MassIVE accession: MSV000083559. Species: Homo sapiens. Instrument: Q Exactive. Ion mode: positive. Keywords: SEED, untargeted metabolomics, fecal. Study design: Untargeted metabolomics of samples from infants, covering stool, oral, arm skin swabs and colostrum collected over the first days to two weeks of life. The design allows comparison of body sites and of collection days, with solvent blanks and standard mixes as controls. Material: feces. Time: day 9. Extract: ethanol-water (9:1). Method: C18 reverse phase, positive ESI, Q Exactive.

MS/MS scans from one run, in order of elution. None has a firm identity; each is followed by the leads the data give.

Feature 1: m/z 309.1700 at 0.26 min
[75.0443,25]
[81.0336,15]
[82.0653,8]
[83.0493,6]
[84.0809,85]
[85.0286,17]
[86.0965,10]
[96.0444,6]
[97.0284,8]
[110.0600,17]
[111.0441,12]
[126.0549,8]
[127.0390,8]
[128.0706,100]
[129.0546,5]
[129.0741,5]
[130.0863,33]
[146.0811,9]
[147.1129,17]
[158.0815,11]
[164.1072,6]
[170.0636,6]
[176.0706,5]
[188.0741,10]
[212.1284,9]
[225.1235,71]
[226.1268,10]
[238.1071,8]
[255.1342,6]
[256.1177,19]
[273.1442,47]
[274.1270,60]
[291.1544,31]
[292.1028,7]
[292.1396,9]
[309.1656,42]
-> Low-mass fragments fit 158.0815 C7H12NO3+, 147.1129 C6H15N2O2+, 146.0811 C6H12NO3+, 86.0965 C5H12N+, 85.0286 C4H5O2+, 84.0809 C5H10N+, 83.0493 C5H7O+, 82.0653 C5H8N+, 75.0443 C3H7O2+.

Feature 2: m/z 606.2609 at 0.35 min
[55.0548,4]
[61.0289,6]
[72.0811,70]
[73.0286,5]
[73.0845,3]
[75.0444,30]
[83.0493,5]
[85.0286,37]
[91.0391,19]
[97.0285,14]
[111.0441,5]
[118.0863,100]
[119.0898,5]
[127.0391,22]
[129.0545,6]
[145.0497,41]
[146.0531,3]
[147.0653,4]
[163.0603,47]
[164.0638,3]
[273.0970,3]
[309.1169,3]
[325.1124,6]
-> Best ion formula, uncertain: C23H44NO17+. Estimated probability 0.50.
Annotated peaks: 55.0548 C4H7+ | 61.0289 C2H5O2+ | 72.0811 C4H10N+ | 73.0286 C3H5O2+ | 75.0444 C3H7O2+ | 83.0493 C5H7O+ | 85.0286 C4H5O2+ | 91.0391 C3H7O3+ | 97.0285 C5H5O2+ | 111.0441 C6H7O2+ | 118.0863 C5H12NO2+ | 127.0391 C6H7O3+ | 129.0545 C6H9O3+ | 145.0497 C6H9O4+ | 163.0603 C6H11O5+ | 325.1124 C12H21O10+

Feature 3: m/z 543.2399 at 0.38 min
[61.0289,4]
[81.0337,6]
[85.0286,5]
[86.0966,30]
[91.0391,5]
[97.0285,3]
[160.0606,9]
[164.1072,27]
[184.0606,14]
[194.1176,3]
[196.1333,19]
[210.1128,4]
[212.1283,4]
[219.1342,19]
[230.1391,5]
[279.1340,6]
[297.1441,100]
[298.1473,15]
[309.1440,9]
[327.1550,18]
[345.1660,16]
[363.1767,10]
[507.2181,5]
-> Best ion formula, uncertain: C21H39N2O14+. Estimated probability 0.52.
Annotated peaks: 81.0337 C5H5O+ | 85.0286 C4H5O2+ | 86.0966 C5H12N+ | 91.0391 C3H7O3+ | 160.0606 C6H10NO4+ | 164.1072 C10H14NO+ | 184.0606 C8H10NO4+ | 196.1333 C11H18NO2+ | 219.1342 C9H19N2O4+ | 230.1391 C11H20NO4+ | 279.1340 C14H19N2O4+ | 297.1441 C14H21N2O5+ | 345.1660 C15H25N2O7+ loss of C6H14O7 | 363.1767 C15H27N2O8+ loss of C6H12O6 | 507.2181 C21H35N2O12+ loss of 2 H2O

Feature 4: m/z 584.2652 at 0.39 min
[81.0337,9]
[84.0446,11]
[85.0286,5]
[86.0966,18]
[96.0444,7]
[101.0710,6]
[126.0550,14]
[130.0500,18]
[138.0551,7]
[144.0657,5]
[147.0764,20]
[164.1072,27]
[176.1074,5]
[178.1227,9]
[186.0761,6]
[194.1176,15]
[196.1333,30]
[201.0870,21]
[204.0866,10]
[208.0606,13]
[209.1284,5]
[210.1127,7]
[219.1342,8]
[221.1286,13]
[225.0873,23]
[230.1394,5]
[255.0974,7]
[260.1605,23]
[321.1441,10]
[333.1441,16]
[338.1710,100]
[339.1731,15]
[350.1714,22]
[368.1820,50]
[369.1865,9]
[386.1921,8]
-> Likely formula C23H41N3O14 ([M+H]+, ion C23H42N3O14+). This scan alone may not settle the call. Estimated probability 0.88.
Annotated peaks: 81.0337 C5H5O+ | 84.0446 C4H6NO+ | 85.0286 C4H5O2+ | 86.0966 C5H12N+ | 96.0444 C5H6NO+ | 101.0710 C4H9N2O+ | 126.0550 C6H8NO2+ | 130.0500 C5H8NO3+ | 138.0551 C7H8NO2+ | 144.0657 C6H10NO3+ | 147.0764 C5H11N2O3+ | 164.1072 C10H14NO+ | 176.1074 C11H14NO+ | 178.1227 C11H16NO+ | 186.0761 C8H12NO4+ | 194.1176 C11H16NO2+ | 196.1333 C11H18NO2+ | 201.0870 C8H13N2O4+ | 204.0866 C8H14NO5+ | 208.0606 C10H10NO4+ | 209.1284 C11H17N2O2+ | 210.1127 C11H16NO3+ | 219.1342 C9H19N2O4+ | 221.1286 C12H17N2O2+ | 225.0873 C10H13N2O4+ | 230.1394 C11H20NO4+ | 255.0974 C11H15N2O5+ | 260.1605 C11H22N3O4+ | 321.1441 C16H21N2O5+ | 338.1710 C18H26O6+• | 368.1820 C19H28O7+• | 386.1921 C17H28N3O7+ loss of C6H14O7

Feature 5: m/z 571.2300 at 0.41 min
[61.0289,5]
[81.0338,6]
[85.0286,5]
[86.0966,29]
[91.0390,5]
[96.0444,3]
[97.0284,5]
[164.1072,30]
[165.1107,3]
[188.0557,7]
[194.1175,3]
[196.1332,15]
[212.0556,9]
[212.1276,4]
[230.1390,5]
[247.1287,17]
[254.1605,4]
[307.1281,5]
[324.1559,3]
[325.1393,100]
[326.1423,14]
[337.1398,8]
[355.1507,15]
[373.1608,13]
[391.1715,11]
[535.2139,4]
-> Low-mass fragments fit 86.0966 C5H12N+, 85.0286 C4H5O2+, 81.0338 C5H5O+.

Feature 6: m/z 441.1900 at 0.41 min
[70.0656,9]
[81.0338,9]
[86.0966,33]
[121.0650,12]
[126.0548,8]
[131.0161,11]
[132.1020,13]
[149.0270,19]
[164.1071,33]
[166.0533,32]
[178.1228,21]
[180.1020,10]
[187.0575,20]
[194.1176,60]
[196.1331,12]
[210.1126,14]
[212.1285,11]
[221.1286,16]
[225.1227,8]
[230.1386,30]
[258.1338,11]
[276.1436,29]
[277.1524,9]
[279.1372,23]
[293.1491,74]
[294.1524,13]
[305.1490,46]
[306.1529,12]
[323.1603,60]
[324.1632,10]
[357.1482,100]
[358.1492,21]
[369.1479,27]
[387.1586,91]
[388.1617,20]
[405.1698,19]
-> Ranked ion formulas (unconfirmed): C17H33N2O9S+, score 0.12. Mass differences fit 2 H2O to 405.1698, 3 H2O to 387.1586, C6H10O5 to 279.1372. Low-mass fragments fit 86.0966 C5H12N+, 81.0338 C5H5O+, 70.0656 C4H8N+.

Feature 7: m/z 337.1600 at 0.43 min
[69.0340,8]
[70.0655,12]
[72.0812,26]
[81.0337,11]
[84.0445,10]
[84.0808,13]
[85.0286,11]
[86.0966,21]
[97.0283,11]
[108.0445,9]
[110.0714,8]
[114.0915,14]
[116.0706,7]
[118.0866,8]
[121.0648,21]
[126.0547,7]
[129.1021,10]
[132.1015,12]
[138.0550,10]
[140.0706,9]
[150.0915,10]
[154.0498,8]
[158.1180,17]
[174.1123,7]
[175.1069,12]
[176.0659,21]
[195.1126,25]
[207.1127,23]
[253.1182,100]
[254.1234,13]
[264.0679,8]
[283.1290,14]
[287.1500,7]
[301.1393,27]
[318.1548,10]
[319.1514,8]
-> Best ion formula, uncertain: C13H25N2O8+. Another ion of the same compound would help confirm this. Estimated probability 0.68.
Annotated peaks: 69.0340 C4H5O+ | 70.0655 C4H8N+ | 72.0812 C4H10N+ | 81.0337 C5H5O+ | 84.0445 C4H6NO+ | 84.0808 C5H10N+ | 85.0286 C4H5O2+ | 86.0966 C5H12N+ | 97.0283 C5H5O2+ | 108.0445 C6H6NO+ | 114.0915 C6H12NO+ | 116.0706 C5H10NO2+ | 118.0866 C5H12NO2+ | 121.0648 C8H9O+ | 126.0547 C6H8NO2+ | 129.1021 C6H13N2O+ | 132.1015 C6H14NO2+ | 138.0550 C7H8NO2+ loss of C6H17NO6 | 140.0706 C7H10NO2+ loss of C6H15NO6 | 150.0915 C9H12NO+ loss of C4H13NO7 | 154.0498 C7H8NO3+ loss of C6H17NO5 | 158.1180 C8H16NO2+ loss of C5H9NO6 | 174.1123 C8H16NO3+ loss of C5H9NO5 | 175.1069 C7H15N2O3+ loss of C6H10O5 | 195.1126 C10H15N2O2+ loss of C3H10O6 | 207.1127 C11H15N2O2+ loss of C2H10O6 | 253.1182 C12H17N2O4+ loss of CH8O4 | 283.1290 C13H19N2O5+ loss of 3 H2O | 301.1393 C13H21N2O6+ loss of 2 H2O | 319.1514 C13H23N2O7+ loss of H2O

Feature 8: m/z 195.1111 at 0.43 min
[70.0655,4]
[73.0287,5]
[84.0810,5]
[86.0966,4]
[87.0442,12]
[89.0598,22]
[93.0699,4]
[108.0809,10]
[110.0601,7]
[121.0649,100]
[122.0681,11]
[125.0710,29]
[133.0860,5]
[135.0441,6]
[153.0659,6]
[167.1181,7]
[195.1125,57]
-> Best ion formula, uncertain: C10H15N2O2+. Estimated probability 0.63.
Annotated peaks: 70.0655 C4H8N+ loss of C6H7NO2 | 73.0287 C3H5O2+ loss of C7H10N2 | 84.0810 C5H10N+ loss of C5H5NO2 | 86.0966 C5H12N+ loss of C5H3NO2 | 87.0442 C4H7O2+ loss of C6H8N2 | 93.0699 C7H9+ loss of C3H6N2O2 | 108.0809 C7H10N+ loss of C3H5NO2 | 110.0601 C6H8NO+ loss of C4H7NO | 121.0649 C8H9O+ loss of C2H6N2O | 125.0710 C6H9N2O+ loss of C4H6O | 135.0441 C8H7O2+ loss of C2H8N2 | 153.0659 C7H9N2O2+ loss of C3H6 | 167.1181 C9H15N2O+ loss of CO | 195.1125 C10H15N2O2+ (precursor)
Structure candidates for C10H14N2O2 [M+H]+, most likely first: O=C1C2CCCN2C(=O)C2CCCN12 (22%) | C=CCC1NC(=O)C2CCCN2C1=O (9%) | something else (69%)

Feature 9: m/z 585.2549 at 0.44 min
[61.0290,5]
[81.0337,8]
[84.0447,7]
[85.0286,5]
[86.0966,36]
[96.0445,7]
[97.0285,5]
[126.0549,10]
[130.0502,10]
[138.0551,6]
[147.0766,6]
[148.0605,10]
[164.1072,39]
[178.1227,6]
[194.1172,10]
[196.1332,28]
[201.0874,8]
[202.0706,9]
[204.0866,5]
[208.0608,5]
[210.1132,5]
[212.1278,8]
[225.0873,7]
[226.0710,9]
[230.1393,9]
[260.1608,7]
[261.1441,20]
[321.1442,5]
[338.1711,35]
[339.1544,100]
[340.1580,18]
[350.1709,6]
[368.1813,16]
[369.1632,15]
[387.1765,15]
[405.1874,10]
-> Low-mass fragments fit 130.0502 C5H8NO3+, 86.0966 C5H12N+, 85.0286 C4H5O2+, 84.0447 C4H6NO+, 81.0337 C5H5O+.

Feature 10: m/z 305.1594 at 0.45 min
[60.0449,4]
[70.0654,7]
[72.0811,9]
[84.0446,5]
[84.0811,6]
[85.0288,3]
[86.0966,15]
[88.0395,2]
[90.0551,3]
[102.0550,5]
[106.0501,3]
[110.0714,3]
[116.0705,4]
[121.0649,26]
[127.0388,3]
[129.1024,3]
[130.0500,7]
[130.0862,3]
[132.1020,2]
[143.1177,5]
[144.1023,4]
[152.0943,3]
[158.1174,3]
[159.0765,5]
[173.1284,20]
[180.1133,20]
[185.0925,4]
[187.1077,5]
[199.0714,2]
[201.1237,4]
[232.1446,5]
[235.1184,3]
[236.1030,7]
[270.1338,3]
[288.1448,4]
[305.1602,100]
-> Best ion formula, uncertain: C15H21N4O3+. Estimated probability 0.70.
Annotated peaks: 60.0449 C2H6NO+ | 70.0654 C4H8N+ | 72.0811 C4H10N+ | 84.0446 C4H6NO+ | 84.0811 C5H10N+ | 85.0288 C4H5O2+ | 86.0966 C5H12N+ | 88.0395 C3H6NO2+ | 90.0551 C3H8NO2+ | 102.0550 C4H8NO2+ | 106.0501 C3H8NO3+ loss of C12H13N3 | 110.0714 C5H8N3+ loss of C10H13NO3 | 116.0705 C5H10NO2+ loss of C10H11N3O | 121.0649 C8H9O+ loss of C7H12N4O2 | 127.0388 C6H7O3+ loss of C9H14N4 | 129.1024 C6H13N2O+ loss of C9H8N2O2 | 130.0500 C5H8NO3+ loss of C10H13N3 | 130.0862 C6H12NO2+ loss of C9H9N3O | 132.1020 C6H14NO2+ loss of C9H7N3O | 143.1177 C7H15N2O+ loss of C8H6N2O2 | 144.1023 C7H14NO2+ loss of C8H7N3O | 152.0943 C8H12N2O+• | 158.1174 C8H16NO2+ loss of C7H5N3O | 159.0765 C6H11N2O3+ loss of C9H10N2 | 173.1284 C8H17N2O2+ loss of C7H4N2O | 180.1133 C9H14N3O+ loss of C6H7NO2 | 185.0925 C8H13N2O3+ loss of C7H8N2 | 187.1077 C8H15N2O3+ loss of C7H6N2 | 201.1237 C9H17N2O3+ loss of C6H4N2 | 232.1446 C13H18N3O+ loss of C2H3NO2 | 235.1184 C11H15N4O2+ loss of C4H6O | 236.1030 C11H14N3O3+ loss of C4H7N | 305.1602 C15H21N4O3+ (precursor)

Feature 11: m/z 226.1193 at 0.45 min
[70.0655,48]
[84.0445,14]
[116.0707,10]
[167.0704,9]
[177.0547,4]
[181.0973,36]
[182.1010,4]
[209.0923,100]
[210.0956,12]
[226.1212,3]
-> Likely formula C10H15N3O3 ([M+H]+, ion C10H16N3O3+). Class: Carboxylic acids and derivatives. Estimated probability 0.85.
Annotated peaks: 70.0655 C4H8N+ loss of C6H8N2O3 | 84.0445 C4H6NO+ loss of C6H10N2O2 | 116.0707 C5H10NO2+ loss of C5H6N2O | 167.0704 C9H11O3+ loss of CH5N3 | 181.0973 C9H13N2O2+ loss of CH3NO | 209.0923 C10H13N2O3+ loss of NH3 | 226.1212 C10H16N3O3+ (precursor)
Structure candidates for C10H15N3O3 [M+H]+, most likely first: NC(=O)CCC1NC(=O)C2CCCN2C1=O (in silico) (20%) | NC(=O)C1CCC(=O)N2CCCC2C(=O)N1 (4%) | NC(=O)C1CCCN1C(=O)C1CCC(=O)N1 (3%) | something else (73%)

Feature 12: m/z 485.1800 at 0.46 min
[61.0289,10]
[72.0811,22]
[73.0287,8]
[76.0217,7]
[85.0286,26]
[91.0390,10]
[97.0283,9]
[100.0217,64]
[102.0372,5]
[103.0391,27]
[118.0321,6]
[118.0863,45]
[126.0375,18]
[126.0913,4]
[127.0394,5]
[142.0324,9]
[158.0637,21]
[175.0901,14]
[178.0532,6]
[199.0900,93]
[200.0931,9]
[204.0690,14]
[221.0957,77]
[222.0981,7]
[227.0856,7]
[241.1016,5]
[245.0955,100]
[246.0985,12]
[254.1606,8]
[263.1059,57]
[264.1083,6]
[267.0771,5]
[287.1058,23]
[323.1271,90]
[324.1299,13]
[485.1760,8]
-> Mass differences fit C6H10O5 to 323.1271. Low-mass fragments fit 118.0863 C5H12NO2+, 103.0391 C4H7O3+, 91.0390 C3H7O3+, 85.0286 C4H5O2+, 73.0287 C3H5O2+, 72.0811 C4H10N+, 61.0289 C2H5O2+.

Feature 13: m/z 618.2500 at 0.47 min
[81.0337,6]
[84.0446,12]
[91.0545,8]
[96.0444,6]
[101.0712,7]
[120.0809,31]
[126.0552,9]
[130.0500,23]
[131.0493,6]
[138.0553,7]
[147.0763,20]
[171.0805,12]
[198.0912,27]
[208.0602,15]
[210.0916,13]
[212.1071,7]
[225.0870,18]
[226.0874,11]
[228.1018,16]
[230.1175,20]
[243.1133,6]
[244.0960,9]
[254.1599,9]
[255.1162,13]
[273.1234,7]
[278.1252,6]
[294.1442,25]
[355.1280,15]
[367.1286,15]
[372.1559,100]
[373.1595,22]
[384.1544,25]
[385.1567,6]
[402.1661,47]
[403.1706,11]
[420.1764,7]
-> Best ion formula, uncertain: C26H40N3O14+. Estimated probability 0.52.
Annotated peaks: 81.0337 C5H5O+ | 84.0446 C4H6NO+ | 91.0545 C7H7+ | 96.0444 C5H6NO+ | 101.0712 C4H9N2O+ | 120.0809 C8H10N+ | 126.0552 C6H8NO2+ | 130.0500 C5H8NO3+ | 131.0493 C9H7O+ | 138.0553 C7H8NO2+ | 147.0763 C5H11N2O3+ | 171.0805 C12H11O+ | 198.0912 C13H12NO+ | 208.0602 C10H10NO4+ | 210.0916 C14H12NO+ | 212.1071 C14H14NO+ | 225.0870 C10H13N2O4+ | 226.0874 C14H12NO2+ | 228.1018 C14H14NO2+ | 230.1175 C14H16NO2+ | 243.1133 C14H15N2O2+ | 244.0960 C14H14NO3+ | 254.1599 C10H24NO6+ | 255.1162 C20H15+ | 273.1234 C15H17N2O3+ | 278.1252 C11H20NO7+ | 294.1442 C14H20N3O4+ | 355.1280 C16H21NO8+• | 372.1559 C21H24O6+• | 384.1544 C17H24N2O8+• | 402.1661 C22H26O7+• | 420.1764 C20H26N3O7+ loss of C6H14O7

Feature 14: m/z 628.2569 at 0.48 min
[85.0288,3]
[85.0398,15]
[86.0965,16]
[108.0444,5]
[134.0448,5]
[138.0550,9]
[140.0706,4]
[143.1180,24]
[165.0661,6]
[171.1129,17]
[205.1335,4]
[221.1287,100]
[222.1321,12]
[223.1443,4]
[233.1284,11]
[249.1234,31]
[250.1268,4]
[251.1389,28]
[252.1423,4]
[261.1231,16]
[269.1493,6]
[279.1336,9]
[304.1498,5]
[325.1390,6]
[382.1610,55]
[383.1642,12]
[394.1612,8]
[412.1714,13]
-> Low-mass fragments fit 86.0965 C5H12N+, 85.0398 C3H5N2O+.

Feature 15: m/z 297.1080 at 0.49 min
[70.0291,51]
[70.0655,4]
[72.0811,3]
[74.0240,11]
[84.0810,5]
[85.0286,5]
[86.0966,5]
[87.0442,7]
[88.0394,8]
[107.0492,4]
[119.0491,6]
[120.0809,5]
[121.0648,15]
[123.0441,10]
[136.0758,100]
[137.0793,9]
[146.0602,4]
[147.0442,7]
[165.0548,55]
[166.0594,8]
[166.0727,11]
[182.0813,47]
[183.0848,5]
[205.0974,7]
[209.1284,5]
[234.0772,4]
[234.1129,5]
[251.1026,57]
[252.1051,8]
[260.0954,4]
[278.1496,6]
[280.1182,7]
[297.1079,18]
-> Tentatively NC(CC(=O)NC(Cc1ccc(O)cc1)C(=O)O)C(=O)O (C13H16N2O6, [M+H]+). Estimated probability 0.61.
Annotated peaks: 70.0291 C3H4NO+ | 70.0655 C4H8N+ | 74.0240 C2H4NO2+ | 84.0810 C5H10N+ | 85.0286 C4H5O2+ | 86.0966 C5H12N+ | 87.0442 C4H7O2+ | 88.0394 C3H6NO2+ | 119.0491 C8H7O+ loss of C5H10N2O5 | 120.0809 C8H10N+ loss of C5H7NO6 | 121.0648 C8H9O+ loss of C5H8N2O5 | 123.0441 C7H7O2+ loss of C6H10N2O4 | 136.0758 C8H10NO+ loss of C5H7NO5 | 147.0442 C9H7O2+ loss of C4H10N2O4 | 165.0548 C9H9O3+ loss of C4H8N2O3 | 166.0727 C8H10N2O2+• | 182.0813 C9H12NO3+ loss of C4H5NO3 | 205.0974 C11H13N2O2+ loss of C2H4O4 | 209.1284 C11H17N2O2+ loss of C2O4 | 251.1026 C12H15N2O4+ loss of CH2O2 | 297.1079 C13H17N2O6+ (precursor)
Structure candidates for C13H16N2O6 [M+H]+, most likely first: NC(CC(=O)NC(Cc1ccc(O)cc1)C(=O)O)C(=O)O (61%) | Aspartyltyrosine, NC(CC(=O)O)C(=O)NC(Cc1ccc(O)cc1)C(=O)O (9%) | something else (30%)

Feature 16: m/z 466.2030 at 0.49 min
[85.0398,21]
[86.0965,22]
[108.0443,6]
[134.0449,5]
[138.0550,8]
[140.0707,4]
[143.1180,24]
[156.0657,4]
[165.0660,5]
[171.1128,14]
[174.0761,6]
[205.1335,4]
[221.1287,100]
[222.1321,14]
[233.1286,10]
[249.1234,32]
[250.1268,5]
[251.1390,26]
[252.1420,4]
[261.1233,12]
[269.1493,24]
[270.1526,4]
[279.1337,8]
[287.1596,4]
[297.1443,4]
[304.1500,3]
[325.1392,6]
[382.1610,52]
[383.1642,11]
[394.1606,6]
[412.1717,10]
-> Best ion formula, uncertain: C18H32N3O11+. Estimated probability 0.52.
Annotated peaks: 85.0398 C3H5N2O+ | 86.0965 C5H12N+ | 108.0443 C6H6NO+ | 134.0449 C4H8NO4+ | 138.0550 C7H8NO2+ | 143.1180 C7H15N2O+ | 156.0657 C7H10NO3+ | 165.0660 C8H9N2O2+ | 171.1128 C8H15N2O2+ | 174.0761 C7H12NO4+ | 205.1335 C12H17N2O+ | 221.1287 C12H17N2O2+ | 233.1286 C13H17N2O2+ | 249.1234 C13H17N2O3+ | 251.1390 C13H19N2O3+ | 269.1493 C13H21N2O4+ loss of C5H11NO7 | 297.1443 C14H21N2O5+ loss of C4H11NO6 | 325.1392 C15H21N2O6+ loss of C3H11NO5 | 382.1610 C17H24N3O7+ loss of CH8O4 | 394.1606 C18H24N3O7+ loss of H8O4 | 412.1717 C18H26N3O8+ loss of 3 H2O
